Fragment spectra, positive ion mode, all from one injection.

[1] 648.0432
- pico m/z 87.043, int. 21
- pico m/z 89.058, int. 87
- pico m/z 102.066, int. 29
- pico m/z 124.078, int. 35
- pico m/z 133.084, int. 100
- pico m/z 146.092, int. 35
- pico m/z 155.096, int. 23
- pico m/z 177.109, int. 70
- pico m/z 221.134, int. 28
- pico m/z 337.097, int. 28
Low-mass fragments fit 146.092 C5H12N3O2+, 102.066 C3H8N3O+. tR 261 s.

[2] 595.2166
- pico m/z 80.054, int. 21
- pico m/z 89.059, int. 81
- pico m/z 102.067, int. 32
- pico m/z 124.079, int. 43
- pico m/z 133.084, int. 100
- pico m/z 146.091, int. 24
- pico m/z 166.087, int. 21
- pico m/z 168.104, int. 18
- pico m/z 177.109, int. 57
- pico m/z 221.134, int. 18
Low-mass fragments fit 89.059 C4H9O2+. Possible markers: 89.059 (polyethylene glycol unit). tR 262 s.

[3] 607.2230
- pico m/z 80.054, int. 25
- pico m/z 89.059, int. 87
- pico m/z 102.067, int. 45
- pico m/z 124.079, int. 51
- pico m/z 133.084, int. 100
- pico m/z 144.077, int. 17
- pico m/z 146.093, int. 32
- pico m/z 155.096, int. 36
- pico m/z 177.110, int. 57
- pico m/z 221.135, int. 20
Low-mass fragments fit 89.059 C4H9O2+. Possible markers: 89.059 (polyethylene glycol unit). tR 264 s.

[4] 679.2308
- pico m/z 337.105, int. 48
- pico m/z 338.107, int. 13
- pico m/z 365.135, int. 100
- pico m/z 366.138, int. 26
Ranked ion formulas (unconfirmed): C26H39N4O17+, score 0.12. tR 303 s.

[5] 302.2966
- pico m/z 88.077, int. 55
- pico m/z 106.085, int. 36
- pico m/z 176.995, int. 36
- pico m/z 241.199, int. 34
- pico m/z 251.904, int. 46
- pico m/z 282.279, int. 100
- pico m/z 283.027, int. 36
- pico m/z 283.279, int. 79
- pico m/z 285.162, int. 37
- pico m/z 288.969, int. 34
Low-mass fragments fit 88.077 C4H10NO+. tR 323 s.

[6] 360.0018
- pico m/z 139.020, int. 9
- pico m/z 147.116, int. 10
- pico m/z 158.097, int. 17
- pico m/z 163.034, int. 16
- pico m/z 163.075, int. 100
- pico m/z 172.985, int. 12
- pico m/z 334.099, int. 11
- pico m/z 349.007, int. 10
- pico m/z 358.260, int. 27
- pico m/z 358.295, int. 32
Low-mass fragments fit 158.097 C11H12N+. tR 328 s.

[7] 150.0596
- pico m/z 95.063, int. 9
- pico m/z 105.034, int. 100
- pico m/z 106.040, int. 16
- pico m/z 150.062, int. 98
Tentative composition C7H10NaO2+. The selected precursor is its M+1 isotope peak. tR 342 s.

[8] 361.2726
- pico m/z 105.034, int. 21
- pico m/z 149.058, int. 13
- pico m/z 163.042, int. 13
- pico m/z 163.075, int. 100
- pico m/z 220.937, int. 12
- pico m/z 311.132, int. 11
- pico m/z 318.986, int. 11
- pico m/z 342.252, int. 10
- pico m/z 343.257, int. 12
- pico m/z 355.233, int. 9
The ion is C23H37O3+. A better scan would help confirm this. Estimated probability 0.97. tR 352 s.
Peak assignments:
  m/z 105.034 C7H5O+
  m/z 163.075 C10H11O2+
Ranked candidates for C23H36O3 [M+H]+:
  CCC=CCC(O)CCC=CCCCCCCCc1cc(O)cc(O)c1 0.06
  Hansfordiol D, CC(O)CCCC=CCC=CCCCCCCCc1cc(O)cc(O)c1 0.04
  1-(3,5-dihydroxyphenyl)heptadec-10-en-2-one, CCCCCCC=CCCCCCCCC(=O)Cc1cc(O)cc(O)c1 0.03
  not listed 0.87

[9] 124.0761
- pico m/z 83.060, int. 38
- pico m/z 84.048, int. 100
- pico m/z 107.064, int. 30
Tentative composition C7H10NO+. tR 359 s.

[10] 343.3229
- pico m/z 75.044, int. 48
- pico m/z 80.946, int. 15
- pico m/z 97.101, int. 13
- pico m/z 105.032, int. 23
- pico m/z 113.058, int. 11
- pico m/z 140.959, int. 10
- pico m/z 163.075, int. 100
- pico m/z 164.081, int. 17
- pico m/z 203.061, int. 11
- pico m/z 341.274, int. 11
Tentative composition C21H43O3+. A better scan would help confirm this. tR 480 s.

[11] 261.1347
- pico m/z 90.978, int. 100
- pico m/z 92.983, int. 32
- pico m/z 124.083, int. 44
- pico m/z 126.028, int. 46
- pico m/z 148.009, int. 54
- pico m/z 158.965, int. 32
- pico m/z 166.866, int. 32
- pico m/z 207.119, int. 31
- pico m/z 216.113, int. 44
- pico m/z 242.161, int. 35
Precursor loses CH3NO to 216.113. tR 597 s.

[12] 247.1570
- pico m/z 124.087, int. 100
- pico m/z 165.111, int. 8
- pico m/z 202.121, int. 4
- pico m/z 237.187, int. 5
Ranked ion formulas (unconfirmed): C13H19N4O+, score 0.08. tR 624 s.

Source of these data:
Sample origin: Homo sapiens
MS platform: impact
Sample metadata: method: C18 reverse phase, ESI positive, Maxis Impact HD; extract: ethanol-water (9:1); time: day 6; clinical group: healthy; material: feces
Study: Malawi Legume Study
Tags: Stool, metabolomics
MassIVE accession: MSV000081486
